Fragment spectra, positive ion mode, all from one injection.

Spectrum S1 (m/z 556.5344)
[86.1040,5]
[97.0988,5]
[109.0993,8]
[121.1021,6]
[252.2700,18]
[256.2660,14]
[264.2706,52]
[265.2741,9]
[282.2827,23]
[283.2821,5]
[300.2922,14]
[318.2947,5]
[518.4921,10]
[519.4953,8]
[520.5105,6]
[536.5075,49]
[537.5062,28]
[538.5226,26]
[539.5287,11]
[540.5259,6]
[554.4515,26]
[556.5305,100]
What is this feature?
The ion is C34H70NO4+. A better scan would help confirm this. RT 13.4 min.

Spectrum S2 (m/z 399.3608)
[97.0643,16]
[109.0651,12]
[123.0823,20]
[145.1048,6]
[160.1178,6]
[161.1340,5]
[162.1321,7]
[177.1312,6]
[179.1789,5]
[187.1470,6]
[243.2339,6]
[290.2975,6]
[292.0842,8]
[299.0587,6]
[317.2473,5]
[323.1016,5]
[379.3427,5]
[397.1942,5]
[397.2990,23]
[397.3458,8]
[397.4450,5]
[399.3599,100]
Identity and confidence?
Low-mass fragments fit 109.0651 C7H9O+. RT 13.3 min.

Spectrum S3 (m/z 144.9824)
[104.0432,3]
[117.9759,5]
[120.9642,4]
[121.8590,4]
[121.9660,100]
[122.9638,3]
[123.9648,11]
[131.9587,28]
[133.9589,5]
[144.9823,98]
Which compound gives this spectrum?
Likely inorganic or metal-containing ion. (p = 0.80). RT 13.7 min.

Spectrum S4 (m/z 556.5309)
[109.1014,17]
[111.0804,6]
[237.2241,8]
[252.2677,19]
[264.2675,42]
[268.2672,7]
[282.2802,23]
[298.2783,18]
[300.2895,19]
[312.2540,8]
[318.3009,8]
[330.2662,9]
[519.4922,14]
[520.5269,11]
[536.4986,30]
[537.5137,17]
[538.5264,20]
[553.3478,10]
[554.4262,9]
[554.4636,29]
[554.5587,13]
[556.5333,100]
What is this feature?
Main product ions: 318.3009 C18H40NO3+, 300.2895 C18H38NO2+, 282.2802 C18H36NO+, 264.2675 C18H34N+, 252.2677 C17H34N+, 109.1014 C8H13+. A weak lead: Cer 34:0;O3, C34H69NO4, [M+H]+. RT 13.4 min.

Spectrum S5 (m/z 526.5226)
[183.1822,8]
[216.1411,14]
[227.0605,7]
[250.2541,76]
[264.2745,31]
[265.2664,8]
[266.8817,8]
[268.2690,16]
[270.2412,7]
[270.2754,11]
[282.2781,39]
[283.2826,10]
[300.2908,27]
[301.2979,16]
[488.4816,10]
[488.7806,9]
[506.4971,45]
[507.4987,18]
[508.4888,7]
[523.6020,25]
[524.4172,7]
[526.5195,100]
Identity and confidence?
Ion formula probably C33H68NO3+. A better scan would help confirm this. RT 13.5 min.

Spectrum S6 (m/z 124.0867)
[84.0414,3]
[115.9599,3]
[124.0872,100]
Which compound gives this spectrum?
Ion formula probably C6H10N3+. A better scan would help confirm this. RT 13.3 min.

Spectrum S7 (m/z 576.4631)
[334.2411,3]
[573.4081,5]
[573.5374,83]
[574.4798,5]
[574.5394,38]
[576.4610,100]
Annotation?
Ion formula probably C33H63NNaO5+. This ion alone may not settle the call. Much of the strong signal is not assigned to this ion. RT 13.5 min.

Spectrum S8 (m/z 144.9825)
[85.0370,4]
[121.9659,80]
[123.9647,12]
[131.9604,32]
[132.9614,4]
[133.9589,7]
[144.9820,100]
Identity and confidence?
Likely inorganic or metal-containing ion. (p = 0.80). RT 13.7 min.

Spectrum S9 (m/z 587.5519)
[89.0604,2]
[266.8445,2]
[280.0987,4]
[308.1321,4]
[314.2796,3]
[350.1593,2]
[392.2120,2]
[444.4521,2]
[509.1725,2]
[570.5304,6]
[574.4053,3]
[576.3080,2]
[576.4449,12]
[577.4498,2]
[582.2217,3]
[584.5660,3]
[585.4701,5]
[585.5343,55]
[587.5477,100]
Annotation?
The ion is C36H72N2NaO2+. This ion alone may not settle the call. RT 13.5 min.

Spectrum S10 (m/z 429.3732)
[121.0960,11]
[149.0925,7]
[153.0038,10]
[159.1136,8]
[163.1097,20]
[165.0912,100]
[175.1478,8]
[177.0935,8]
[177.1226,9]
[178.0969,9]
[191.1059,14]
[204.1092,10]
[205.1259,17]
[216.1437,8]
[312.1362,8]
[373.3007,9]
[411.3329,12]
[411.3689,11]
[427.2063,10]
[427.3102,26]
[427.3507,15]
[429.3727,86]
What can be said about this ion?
Peaks explained: 191.1059 C12H15O2+, 175.1478 C13H19+, 165.0912 C10H13O2+. The ion is C29H49O2+. RT 13.3 min.

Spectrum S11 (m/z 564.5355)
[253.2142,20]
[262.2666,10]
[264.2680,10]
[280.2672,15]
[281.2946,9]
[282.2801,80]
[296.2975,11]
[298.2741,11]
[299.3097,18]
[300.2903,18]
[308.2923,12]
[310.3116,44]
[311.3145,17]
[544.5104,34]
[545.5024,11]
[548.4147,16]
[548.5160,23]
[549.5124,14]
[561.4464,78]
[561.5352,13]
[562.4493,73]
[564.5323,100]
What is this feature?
Ion formula probably C36H70NO3+. A better scan would help confirm this. RT 13.4 min.

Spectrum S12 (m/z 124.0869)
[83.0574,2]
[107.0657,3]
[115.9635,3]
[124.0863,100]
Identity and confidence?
The ion is C6H10N3+. A better scan would help confirm this. RT 13.3 min.

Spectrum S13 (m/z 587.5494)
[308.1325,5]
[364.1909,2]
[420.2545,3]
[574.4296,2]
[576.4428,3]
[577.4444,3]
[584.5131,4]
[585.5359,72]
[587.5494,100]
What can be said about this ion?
The ion is C36H72N2NaO2+. This ion alone may not settle the call. RT 13.5 min.

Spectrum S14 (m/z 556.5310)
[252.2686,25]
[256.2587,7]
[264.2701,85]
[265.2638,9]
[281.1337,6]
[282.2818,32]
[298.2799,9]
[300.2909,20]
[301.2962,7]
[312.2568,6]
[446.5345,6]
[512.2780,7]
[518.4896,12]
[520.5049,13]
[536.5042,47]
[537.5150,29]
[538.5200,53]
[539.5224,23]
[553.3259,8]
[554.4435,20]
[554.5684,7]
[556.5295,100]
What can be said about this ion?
The ion is C34H70NO4+. A better scan would help confirm this. RT 13.4 min.

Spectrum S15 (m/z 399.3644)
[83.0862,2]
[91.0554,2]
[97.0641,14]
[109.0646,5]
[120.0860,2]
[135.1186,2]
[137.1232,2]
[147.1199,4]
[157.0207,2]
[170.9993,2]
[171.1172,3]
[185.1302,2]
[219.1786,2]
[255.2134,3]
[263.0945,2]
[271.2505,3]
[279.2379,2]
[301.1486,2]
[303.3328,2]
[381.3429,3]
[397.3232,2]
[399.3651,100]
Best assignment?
Low-mass fragments fit 171.1172 C13H15+, 83.0862 C6H11+. RT 13.4 min.

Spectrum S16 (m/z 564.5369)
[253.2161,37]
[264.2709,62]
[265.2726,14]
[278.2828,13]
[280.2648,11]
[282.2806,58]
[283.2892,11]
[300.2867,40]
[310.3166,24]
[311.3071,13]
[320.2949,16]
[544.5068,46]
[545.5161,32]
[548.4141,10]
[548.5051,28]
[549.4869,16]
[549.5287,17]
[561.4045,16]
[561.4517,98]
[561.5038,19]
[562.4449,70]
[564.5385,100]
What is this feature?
Fragments: 548.5051 C35H66NO3+, 320.2949 C21H38NO+, 282.2806 C18H36NO+, 280.2648 C18H34NO+, 253.2161 C16H29O2+. Ion formula probably C36H70NO3+. RT 13.4 min.

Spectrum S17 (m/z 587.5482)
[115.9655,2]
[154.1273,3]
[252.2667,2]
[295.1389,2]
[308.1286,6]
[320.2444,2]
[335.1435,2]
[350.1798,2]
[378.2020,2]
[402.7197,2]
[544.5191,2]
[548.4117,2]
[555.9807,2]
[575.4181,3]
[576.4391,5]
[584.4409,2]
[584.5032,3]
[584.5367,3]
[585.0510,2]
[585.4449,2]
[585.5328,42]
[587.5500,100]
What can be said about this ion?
Ion formula probably C36H72N2NaO2+. This ion alone may not settle the call. RT 13.5 min.

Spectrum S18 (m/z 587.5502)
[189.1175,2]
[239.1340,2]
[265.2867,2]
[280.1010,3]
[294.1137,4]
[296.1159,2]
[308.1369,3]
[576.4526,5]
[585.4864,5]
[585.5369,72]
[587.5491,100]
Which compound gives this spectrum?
The ion is C36H72N2NaO2+. This ion alone may not settle the call. RT 13.5 min.

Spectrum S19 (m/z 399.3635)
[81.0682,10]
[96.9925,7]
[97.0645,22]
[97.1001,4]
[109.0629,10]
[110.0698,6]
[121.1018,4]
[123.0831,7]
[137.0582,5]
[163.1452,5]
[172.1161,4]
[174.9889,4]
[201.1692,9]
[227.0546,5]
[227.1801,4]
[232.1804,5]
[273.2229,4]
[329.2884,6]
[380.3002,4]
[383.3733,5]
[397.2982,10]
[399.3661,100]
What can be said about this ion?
Low-mass fragments fit 121.1018 C9H13+. RT 13.3 min.

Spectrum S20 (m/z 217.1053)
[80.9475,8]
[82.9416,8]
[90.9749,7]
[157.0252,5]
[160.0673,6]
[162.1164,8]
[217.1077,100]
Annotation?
Likely inorganic or metal-containing ion. A better scan would help confirm this. (p = 0.78). RT 13.7 min.

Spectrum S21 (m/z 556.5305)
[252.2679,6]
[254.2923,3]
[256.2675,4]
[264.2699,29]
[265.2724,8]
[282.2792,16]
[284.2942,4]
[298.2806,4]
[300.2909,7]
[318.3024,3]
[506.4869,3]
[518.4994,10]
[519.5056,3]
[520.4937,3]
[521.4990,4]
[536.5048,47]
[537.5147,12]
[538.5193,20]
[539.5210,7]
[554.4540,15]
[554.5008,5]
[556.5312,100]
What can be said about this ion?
The ion is C34H70NO4+. A better scan would help confirm this. RT 13.3 min.

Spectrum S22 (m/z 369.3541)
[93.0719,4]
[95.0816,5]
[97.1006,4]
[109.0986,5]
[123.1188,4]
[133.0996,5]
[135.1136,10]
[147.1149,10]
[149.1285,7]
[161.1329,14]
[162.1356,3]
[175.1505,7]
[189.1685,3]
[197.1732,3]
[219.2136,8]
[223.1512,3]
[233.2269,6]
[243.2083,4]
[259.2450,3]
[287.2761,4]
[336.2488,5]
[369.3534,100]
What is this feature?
Ion formula probably C27H45+. RT 13.3 min.

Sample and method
Sample origin: Mus musculus
Instrument: maXis
Preparation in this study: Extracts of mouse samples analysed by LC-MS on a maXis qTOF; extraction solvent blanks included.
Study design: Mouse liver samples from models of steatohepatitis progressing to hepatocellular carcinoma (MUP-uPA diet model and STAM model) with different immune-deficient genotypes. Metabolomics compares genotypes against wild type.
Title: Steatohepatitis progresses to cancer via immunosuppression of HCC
Keywords: HCC, NAFLD, NASH
